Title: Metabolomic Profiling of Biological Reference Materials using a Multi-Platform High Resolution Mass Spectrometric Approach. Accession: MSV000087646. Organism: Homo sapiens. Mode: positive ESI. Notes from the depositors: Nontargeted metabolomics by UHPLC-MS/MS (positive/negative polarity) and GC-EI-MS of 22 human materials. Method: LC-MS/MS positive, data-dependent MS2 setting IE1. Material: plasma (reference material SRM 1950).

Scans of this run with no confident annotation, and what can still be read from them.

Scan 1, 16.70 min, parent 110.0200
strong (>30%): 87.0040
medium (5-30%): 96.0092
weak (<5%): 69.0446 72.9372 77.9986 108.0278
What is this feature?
Probably not a sample metabolite as such: magnesium adduct ion, MgC2H4N3O+.

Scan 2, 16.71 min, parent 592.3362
strong (>30%): 104.1070 [C5H14NO+] 146.9818 [C2H5NaO4P+] 533.2634 [C27H43NaO7P+ (loss of C3H9N)]
medium (5-30%): 86.0964 [C5H12N+] 387.2908 409.2722 592.3360 [C30H52NNaO7P+ precursor]
weak (<5%): 92.0799 533.1819
Which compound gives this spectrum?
Tentatively the lipid LPC 22:5 (C30H52NO7P, [M+Na]+).

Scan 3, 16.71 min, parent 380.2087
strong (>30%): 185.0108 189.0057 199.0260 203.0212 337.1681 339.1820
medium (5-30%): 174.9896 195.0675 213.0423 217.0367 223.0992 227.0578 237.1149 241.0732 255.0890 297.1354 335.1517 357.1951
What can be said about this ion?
Likely metal adduct ion.

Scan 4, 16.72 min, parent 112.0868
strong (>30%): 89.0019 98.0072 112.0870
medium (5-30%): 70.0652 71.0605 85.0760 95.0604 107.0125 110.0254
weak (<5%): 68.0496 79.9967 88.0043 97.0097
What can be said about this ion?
C5H10N3+; most likely C5H9N3 as [M+H]+. No structure assigned. Some main peaks are unassigned, so the spectrum may be mixed.

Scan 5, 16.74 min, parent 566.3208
strong (>30%): 104.1069 [C5H14NO+] 507.2478 [C25H41NaO7P+ (loss of C3H9N)]
medium (5-30%): 86.0964 [C5H12N+] 146.9817 [C2H5NaO4P+] 383.2555 566.3212 [C28H50NNaO7P+ precursor]
What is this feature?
Likely the lipid LPC 20:4 (C28H50NO7P, [M+Na]+).

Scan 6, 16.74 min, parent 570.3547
strong (>30%): 104.1069 [C5H14NO+] 184.0732 [C5H15NO4P+]
medium (5-30%): 86.0964 [C5H12N+] 146.9818 570.3500 [C30H53NO7P+ precursor]
weak (<5%): 552.3427 [C30H51NO6P+ (loss of H2O)]
Which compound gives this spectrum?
Ion formula C30H53NO7P+; adduct and structure open. Likely class: Glycerophospholipids.

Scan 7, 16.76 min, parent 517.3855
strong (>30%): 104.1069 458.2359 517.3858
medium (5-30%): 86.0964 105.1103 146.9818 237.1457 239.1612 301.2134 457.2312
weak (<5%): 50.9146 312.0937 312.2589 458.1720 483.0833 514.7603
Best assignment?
Small ions: 104.1069 C5H14NO+, 86.0964 C5H12N+. Possible markers: 104.1069 (choline).

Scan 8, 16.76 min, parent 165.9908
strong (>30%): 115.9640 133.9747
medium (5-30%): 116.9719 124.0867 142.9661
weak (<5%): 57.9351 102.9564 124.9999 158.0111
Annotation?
Likely inorganic or metal-containing ion.

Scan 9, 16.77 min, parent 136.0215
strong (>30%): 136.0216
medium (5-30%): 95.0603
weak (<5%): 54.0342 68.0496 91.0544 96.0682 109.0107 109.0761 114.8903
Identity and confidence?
Tentative composition C7H6NS+.

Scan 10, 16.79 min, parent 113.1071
strong (>30%): 69.0448 [C3H5N2+ (loss of C3H8)] 70.0651 [C4H8N+ (loss of C2H5N)] 96.0807 [C6H10N+ (loss of NH3)] 99.0060 113.1072 [C6H13N2+ precursor]
medium (5-30%): 54.0342 [C3H4N+ (loss of C3H9N)] 56.0498 [C3H6N+ (loss of C3H7N)] 58.0653 [C3H8N+ (loss of C3H5N)] 71.0604 [C3H7N2+ (loss of C3H6)] 72.0807 [C4H10N+ (loss of C2H3N)] 81.0448 83.0603 [C4H7N2+ (loss of C2H6)] 90.0006 95.0602 98.0071 108.0113
weak (<5%): 72.0446 86.0601
Annotation?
C6H13N2+; most likely C6H12N2 as [M+H]+. No structure assigned.

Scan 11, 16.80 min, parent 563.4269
strong (>30%): 283.1881 [C14H28NaO4+] 339.2500 [C18H36NaO4+] 563.4282 [C32H60NaO6+ precursor]
weak (<5%): 64.9427 231.1552 247.1677 [C14H24NaO2+] 271.0364 471.0168
Annotation?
Tentative composition C32H60NaO6+.

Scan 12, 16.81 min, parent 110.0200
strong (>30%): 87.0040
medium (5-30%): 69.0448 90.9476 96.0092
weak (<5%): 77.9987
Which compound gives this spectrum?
Probably not a sample metabolite as such: magnesium adduct ion, MgC2H4N3O+.

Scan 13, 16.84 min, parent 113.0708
strong (>30%): 69.0448 [C3H5N2+ (loss of C2H4O)] 113.0709 [C5H9N2O+ precursor]
medium (5-30%): 90.0008 99.0059
weak (<5%): 70.0650 71.0602 89.0016 96.0804 98.0073 108.0111
Annotation?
C5H9N2O+; most likely C5H8N2O as [M+H]+. No structure assigned.
Chance of each structure for C5H8N2O [M+H]+: OCCn1ccnc1: 0.45 | not listed: 0.55

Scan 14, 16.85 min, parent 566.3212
strong (>30%): 104.1070 [C5H14NO+] 507.2484 [C25H41NaO7P+ (loss of C3H9N)]
medium (5-30%): 86.0964 [C5H12N+] 146.9817 [C2H5NaO4P+] 383.2562 566.3216 [C28H50NNaO7P+ precursor]
Annotation?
Likely the lipid LPC 20:4 (C28H50NO7P, [M+Na]+).

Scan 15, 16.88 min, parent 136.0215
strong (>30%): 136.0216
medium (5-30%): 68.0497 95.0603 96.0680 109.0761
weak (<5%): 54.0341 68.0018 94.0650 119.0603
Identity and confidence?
Tentative composition C7H6NS+.

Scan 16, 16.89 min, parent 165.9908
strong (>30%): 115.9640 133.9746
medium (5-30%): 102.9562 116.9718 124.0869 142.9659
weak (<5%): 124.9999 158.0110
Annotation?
Likely inorganic or metal-containing ion.

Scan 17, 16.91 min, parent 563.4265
strong (>30%): 339.2500 [C18H36NaO4+] 563.4281 [C32H60NaO6+ precursor]
medium (5-30%): 283.1876 [C14H28NaO4+]
weak (<5%): 247.1668 339.2075
Identity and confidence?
Tentative composition C32H60NaO6+.

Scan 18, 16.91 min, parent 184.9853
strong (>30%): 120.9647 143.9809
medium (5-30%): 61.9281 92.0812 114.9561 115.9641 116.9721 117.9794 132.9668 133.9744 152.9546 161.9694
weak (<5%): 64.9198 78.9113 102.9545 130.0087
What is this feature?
Likely inorganic or metal-containing ion. A better scan would help confirm this.

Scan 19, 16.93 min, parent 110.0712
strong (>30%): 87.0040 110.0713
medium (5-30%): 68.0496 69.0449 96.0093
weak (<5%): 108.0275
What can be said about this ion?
Tentative composition C5H8N3+. A better scan would help confirm this. Some main peaks are unassigned, so the spectrum may be mixed.

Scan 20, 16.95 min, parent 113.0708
strong (>30%): 69.0448 [C3H5N2+ (loss of C2H4O)] 113.0709 [C5H9N2O+ precursor]
medium (5-30%): 90.0008 99.0061
weak (<5%): 58.0654 70.0653 [C4H8N+ (loss of HNCO)] 71.0606 89.0020 96.0808 98.0073 108.0114
Best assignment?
C5H9N2O+; most likely C5H8N2O as [M+H]+. No structure assigned.
Chance of each structure for C5H8N2O [M+H]+: OCCn1ccnc1: 0.45 | not listed: 0.55

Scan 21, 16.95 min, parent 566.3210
strong (>30%): 104.1070 [C5H14NO+] 507.2483 [C25H41NaO7P+ (loss of C3H9N)]
medium (5-30%): 86.0965 [C5H12N+] 146.9818 [C2H5NaO4P+] 566.3203 [C28H50NNaO7P+ precursor]
weak (<5%): 383.2555
Annotation?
Likely the lipid LPC 20:4 (C28H50NO7P, [M+Na]+).

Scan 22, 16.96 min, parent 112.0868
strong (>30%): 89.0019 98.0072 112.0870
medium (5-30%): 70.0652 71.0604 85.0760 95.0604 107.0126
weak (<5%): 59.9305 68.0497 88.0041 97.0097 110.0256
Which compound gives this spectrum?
C5H10N3+; most likely C5H9N3 as [M+H]+. No structure assigned. Some main peaks are unassigned, so the spectrum may be mixed.

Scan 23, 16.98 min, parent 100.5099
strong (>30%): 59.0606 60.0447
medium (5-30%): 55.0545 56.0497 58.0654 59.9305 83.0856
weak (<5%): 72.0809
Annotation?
No confident match or formula.

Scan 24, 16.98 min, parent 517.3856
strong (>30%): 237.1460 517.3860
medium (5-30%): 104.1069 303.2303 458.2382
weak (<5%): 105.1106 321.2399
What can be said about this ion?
Small ions: 104.1069 C5H14NO+.

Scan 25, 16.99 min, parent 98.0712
strong (>30%): 98.0714 [C4H8N3+ precursor]
medium (5-30%): 56.0499 [C3H6N+ (loss of CH2N2)] 57.0450 [C2H5N2+ (loss of C2H3N)] 70.0653 81.0446 [C4H5N2+ (loss of NH3)]
weak (<5%): 66.0388 71.0605 [C3H7N2+ (loss of HCN)] 73.0000
What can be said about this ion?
Ion formula C4H8N3+; adduct and structure open.
